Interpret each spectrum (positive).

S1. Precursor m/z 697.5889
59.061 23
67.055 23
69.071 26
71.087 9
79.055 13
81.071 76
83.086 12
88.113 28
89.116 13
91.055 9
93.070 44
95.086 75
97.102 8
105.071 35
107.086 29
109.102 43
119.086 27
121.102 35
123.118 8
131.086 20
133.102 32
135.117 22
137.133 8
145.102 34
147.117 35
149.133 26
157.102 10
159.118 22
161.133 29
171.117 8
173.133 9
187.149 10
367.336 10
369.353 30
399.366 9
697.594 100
Fragments with one fitting formula: 173.133 C13H17+, 161.133 C12H17+, 159.118 C12H15+, 157.102 C12H13+, 149.133 C11H17+, 147.117 C11H15+, 145.102 C11H13+, 137.133 C10H17+, 135.117 C10H15+, 133.102 C10H13+, 131.086 C10H11+, 123.118 C9H15+, 121.102 C9H13+, 119.086 C9H11+, 109.102 C8H13+, 107.086 C8H11+, 105.071 C8H9+, 97.102 C7H13+, 95.086 C7H11+, 93.070 C7H9+, 91.055 C7H7+, 88.113 C5H14N+, 83.086 C6H11+, 81.071 C6H9+, 79.055 C6H7+, 71.087 C5H11+, 69.071 C5H9+, 67.055 C5H7+, 59.061 C2H7N2+. Ranked ion formulas (unconfirmed): C44H77N2O4+, score 0.10. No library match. Retention 16.6 min.

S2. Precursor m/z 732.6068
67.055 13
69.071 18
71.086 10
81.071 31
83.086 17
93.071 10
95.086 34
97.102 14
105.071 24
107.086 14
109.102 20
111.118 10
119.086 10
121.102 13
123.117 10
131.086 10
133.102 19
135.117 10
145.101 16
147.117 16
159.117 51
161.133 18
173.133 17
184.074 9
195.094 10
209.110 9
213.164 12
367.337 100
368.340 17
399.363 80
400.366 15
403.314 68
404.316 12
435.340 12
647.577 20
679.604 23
Fragments with one fitting formula: 173.133 C13H17+, 161.133 C12H17+, 159.117 C12H15+, 147.117 C11H15+, 145.101 C11H13+, 135.117 C10H15+, 133.102 C10H13+, 131.086 C10H11+, 123.117 C9H15+, 121.102 C9H13+, 119.086 C9H11+, 111.118 C8H15+, 109.102 C8H13+, 107.086 C8H11+, 105.071 C8H9+, 97.102 C7H13+, 95.086 C7H11+, 93.071 C7H9+, 83.086 C6H11+, 81.071 C6H9+, 71.086 C5H11+, 69.071 C5H9+, 67.055 C5H7+. No confident formula. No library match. Retention 16.6 min.

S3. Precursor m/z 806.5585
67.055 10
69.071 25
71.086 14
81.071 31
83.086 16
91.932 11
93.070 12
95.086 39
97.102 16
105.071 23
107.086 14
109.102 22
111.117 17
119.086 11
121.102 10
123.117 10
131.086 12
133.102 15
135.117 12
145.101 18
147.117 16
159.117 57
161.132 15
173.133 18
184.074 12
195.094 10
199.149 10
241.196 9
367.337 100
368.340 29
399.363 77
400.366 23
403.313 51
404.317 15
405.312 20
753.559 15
Fragments with one fitting formula: 173.133 C13H17+, 159.117 C12H15+, 147.117 C11H15+, 145.101 C11H13+, 133.102 C10H13+, 131.086 C10H11+, 123.117 C9H15+, 121.102 C9H13+, 119.086 C9H11+, 111.117 C8H15+, 109.102 C8H13+, 107.086 C8H11+, 105.071 C8H9+, 97.102 C7H13+, 95.086 C7H11+, 93.070 C7H9+, 83.086 C6H11+, 81.071 C6H9+, 71.086 C5H11+, 69.071 C5H9+, 67.055 C5H7+. No confident formula. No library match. Retention 16.6 min.

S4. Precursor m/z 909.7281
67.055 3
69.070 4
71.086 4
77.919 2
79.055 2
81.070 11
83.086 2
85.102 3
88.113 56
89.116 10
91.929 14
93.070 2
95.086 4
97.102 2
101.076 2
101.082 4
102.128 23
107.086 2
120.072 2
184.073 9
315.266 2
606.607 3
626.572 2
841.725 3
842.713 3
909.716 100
Best ion formula, uncertain: C56H102KO6+. Another ion of the same compound would help confirm this. Retention 16.6 min.

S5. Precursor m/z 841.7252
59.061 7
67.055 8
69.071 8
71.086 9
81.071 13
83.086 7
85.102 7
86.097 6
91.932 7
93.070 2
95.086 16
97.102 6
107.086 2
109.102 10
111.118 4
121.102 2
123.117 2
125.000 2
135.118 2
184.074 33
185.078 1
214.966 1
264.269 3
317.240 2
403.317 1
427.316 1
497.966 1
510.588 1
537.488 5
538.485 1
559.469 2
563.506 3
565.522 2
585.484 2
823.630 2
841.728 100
Fragments with one fitting formula: 123.117 C9H15+, 121.102 C9H13+, 111.118 C8H15+, 109.102 C8H13+, 97.102 C7H13+, 95.086 C7H11+, 93.070 C7H9+, 86.097 C5H12N+, 85.102 C6H13+, 83.086 C6H11+, 81.071 C6H9+, 71.086 C5H11+, 69.071 C5H9+, 67.055 C5H7+, 59.061 C2H7N2+. No confident formula. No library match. Retention 16.6 min.

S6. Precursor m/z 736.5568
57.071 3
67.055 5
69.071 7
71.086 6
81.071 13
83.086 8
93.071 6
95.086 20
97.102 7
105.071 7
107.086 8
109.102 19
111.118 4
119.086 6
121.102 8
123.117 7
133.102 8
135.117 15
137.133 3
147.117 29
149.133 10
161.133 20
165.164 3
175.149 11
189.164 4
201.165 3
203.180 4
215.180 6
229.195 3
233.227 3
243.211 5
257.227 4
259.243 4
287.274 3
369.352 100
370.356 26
Fragments with one fitting formula: 161.133 C12H17+, 149.133 C11H17+, 147.117 C11H15+, 135.117 C10H15+, 133.102 C10H13+, 123.117 C9H15+, 121.102 C9H13+, 119.086 C9H11+, 109.102 C8H13+, 107.086 C8H11+, 105.071 C8H9+, 97.102 C7H13+, 95.086 C7H11+, 93.071 C7H9+, 83.086 C6H11+, 81.071 C6H9+, 71.086 C5H11+, 69.071 C5H9+, 67.055 C5H7+. No confident formula. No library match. Retention 16.6 min.

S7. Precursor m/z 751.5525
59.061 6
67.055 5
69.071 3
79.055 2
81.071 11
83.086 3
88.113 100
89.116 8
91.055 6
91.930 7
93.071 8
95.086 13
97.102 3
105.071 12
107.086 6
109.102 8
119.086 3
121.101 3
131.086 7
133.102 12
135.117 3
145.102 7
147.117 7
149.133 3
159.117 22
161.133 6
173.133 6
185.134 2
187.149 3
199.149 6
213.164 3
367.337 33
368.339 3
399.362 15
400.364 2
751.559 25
Fragments with one fitting formula: 173.133 C13H17+, 159.117 C12H15+, 147.117 C11H15+, 145.102 C11H13+, 133.102 C10H13+, 131.086 C10H11+, 109.102 C8H13+, 107.086 C8H11+, 105.071 C8H9+, 95.086 C7H11+, 93.071 C7H9+, 91.055 C7H7+, 88.113 C5H14N+, 81.071 C6H9+, 59.061 C2H7N2+. No confident formula. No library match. Retention 16.6 min.

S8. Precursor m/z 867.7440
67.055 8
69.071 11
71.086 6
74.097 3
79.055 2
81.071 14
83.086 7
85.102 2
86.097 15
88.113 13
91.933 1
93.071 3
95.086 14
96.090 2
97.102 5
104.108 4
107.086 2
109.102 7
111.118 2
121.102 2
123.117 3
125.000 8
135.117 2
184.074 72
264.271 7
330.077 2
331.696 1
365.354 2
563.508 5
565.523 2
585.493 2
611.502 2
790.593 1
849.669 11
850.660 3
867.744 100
Fragments with one fitting formula: 109.102 C8H13+, 104.108 C5H14NO+, 97.102 C7H13+, 95.086 C7H11+, 88.113 C5H14N+, 86.097 C5H12N+, 83.086 C6H11+, 81.071 C6H9+, 71.086 C5H11+, 69.071 C5H9+, 67.055 C5H7+. No confident formula. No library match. Retention 16.6 min.

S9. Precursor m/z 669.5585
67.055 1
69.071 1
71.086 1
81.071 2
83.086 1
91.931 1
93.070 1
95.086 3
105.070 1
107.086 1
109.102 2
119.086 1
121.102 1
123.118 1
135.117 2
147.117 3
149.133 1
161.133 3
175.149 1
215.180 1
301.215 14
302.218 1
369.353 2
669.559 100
A weak lead: CE 18:3, C45H74O2, [M+Na]+. (p = 0.54). Retention 16.6 min.
Fragment ions: 67.055 C5H7+; 69.071 C5H9+; 71.086 C5H11+; 81.071 C6H9+; 83.086 C6H11+; 93.070 C7H9+; 95.086 C7H11+; 105.070 C8H9+; 107.086 C8H11+; 109.102 C8H13+; 121.102 C9H13+; 123.118 C9H15+; 135.117 C10H15+; 147.117 C11H15+; 149.133 C11H17+; 161.133 C12H17+; 175.149 C13H19+; 301.215 C18H30NaO2+; 669.559 C45H74NaO2+ (precursor)

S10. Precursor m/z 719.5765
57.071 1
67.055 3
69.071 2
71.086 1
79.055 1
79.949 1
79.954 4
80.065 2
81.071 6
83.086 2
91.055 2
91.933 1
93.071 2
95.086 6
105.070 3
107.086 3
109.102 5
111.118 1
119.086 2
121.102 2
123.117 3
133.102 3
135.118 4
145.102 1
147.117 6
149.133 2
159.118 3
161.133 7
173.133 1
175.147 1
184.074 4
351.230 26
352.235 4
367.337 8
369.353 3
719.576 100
Probably CE 22:6, C49H76O2, as [M+Na]+. (p = 0.80). Retention 16.6 min.
Fragment ions: 67.055 C5H7+; 69.071 C5H9+; 71.086 C5H11+; 79.055 C6H7+; 81.071 C6H9+; 83.086 C6H11+; 91.055 C7H7+; 93.071 C7H9+; 95.086 C7H11+; 105.070 C8H9+; 107.086 C8H11+; 109.102 C8H13+; 119.086 C9H11+; 121.102 C9H13+; 123.117 C9H15+; 133.102 C10H13+; 135.118 C10H15+; 145.102 C11H13+; 147.117 C11H15+; 149.133 C11H17+; 159.118 C12H15+; 161.133 C12H17+; 173.133 C13H17+; 351.230 C22H32NaO2+; 719.576 C49H76NaO2+ (precursor)

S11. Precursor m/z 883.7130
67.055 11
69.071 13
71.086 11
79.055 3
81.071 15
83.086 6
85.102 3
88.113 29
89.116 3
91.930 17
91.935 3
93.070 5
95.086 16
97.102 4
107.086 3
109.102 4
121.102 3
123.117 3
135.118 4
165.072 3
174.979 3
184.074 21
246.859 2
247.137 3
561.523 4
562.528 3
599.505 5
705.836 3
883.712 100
Fragments with one fitting formula: 135.118 C10H15+, 123.117 C9H15+, 121.102 C9H13+, 109.102 C8H13+, 107.086 C8H11+, 97.102 C7H13+, 95.086 C7H11+, 93.070 C7H9+, 88.113 C5H14N+, 85.102 C6H13+, 83.086 C6H11+, 81.071 C6H9+, 79.055 C6H7+, 71.086 C5H11+, 69.071 C5H9+, 67.055 C5H7+. No confident formula. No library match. Retention 16.7 min.

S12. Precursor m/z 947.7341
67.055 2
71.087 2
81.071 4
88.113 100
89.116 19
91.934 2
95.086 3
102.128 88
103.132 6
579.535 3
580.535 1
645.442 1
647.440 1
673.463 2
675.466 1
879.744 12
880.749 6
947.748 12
Fragments with one fitting formula: 102.128 C6H16N+, 88.113 C5H14N+. No confident formula. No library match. Retention 16.6 min.

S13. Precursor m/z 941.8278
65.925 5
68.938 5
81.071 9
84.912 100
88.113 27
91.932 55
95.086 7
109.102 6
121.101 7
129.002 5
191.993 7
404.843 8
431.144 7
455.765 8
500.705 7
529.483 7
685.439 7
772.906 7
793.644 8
Best ion formula, uncertain: C59H109N2O6+. Another ion of the same compound would help confirm this. Much of the strong signal is not assigned to this ion. Retention 16.6 min.

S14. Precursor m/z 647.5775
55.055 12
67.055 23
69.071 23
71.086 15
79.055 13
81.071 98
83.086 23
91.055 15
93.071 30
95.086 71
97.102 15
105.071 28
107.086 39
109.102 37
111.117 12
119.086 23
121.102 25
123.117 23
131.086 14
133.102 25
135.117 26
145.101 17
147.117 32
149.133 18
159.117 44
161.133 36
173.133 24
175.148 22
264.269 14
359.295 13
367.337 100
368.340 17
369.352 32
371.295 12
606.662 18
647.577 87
A weak lead: CE 18:3, C45H74O2, [M+H]+. (p = 0.57). Retention 16.7 min.
Fragment ions: 55.055 C4H7+; 67.055 C5H7+; 69.071 C5H9+; 71.086 C5H11+; 79.055 C6H7+; 81.071 C6H9+; 83.086 C6H11+; 91.055 C7H7+; 93.071 C7H9+; 95.086 C7H11+; 97.102 C7H13+; 105.071 C8H9+; 107.086 C8H11+; 109.102 C8H13+; 111.117 C8H15+; 119.086 C9H11+; 121.102 C9H13+; 123.117 C9H15+; 131.086 C10H11+; 133.102 C10H13+; 135.117 C10H15+; 145.101 C11H13+; 147.117 C11H15+; 149.133 C11H17+; 159.117 C12H15+; 161.133 C12H17+; 173.133 C13H17+; 175.148 C13H19+; 359.295 C24H39O2+; 367.337 C27H43+; 369.352 C27H45+; 371.295 C25H39O2+; 647.577 C45H75O2+ (precursor)

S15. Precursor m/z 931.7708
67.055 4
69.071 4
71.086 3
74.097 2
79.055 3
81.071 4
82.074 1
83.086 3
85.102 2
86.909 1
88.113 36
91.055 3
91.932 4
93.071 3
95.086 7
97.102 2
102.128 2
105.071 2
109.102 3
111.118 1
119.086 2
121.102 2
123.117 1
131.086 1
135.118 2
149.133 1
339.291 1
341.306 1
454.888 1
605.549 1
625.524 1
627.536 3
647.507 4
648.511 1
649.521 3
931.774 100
Composition C59H104NaO6+; not identified further. Another ion of the same compound would help confirm this. Retention 16.7 min.

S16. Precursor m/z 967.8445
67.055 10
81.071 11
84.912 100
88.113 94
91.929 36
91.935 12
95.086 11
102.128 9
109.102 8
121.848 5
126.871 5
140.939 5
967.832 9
Composition C61H111N2O6+; not identified further. Another ion of the same compound would help confirm this. Much of the strong signal is not assigned to this ion. Retention 16.7 min.

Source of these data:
Organism or sample type: Homo sapiens
Instrument: Q-Exactive
Preparation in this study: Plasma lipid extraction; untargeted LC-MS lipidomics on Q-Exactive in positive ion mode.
This injection: method: positive mode LC-MS, Q-Exactive; clinical group: normal control; material: plasma
Study: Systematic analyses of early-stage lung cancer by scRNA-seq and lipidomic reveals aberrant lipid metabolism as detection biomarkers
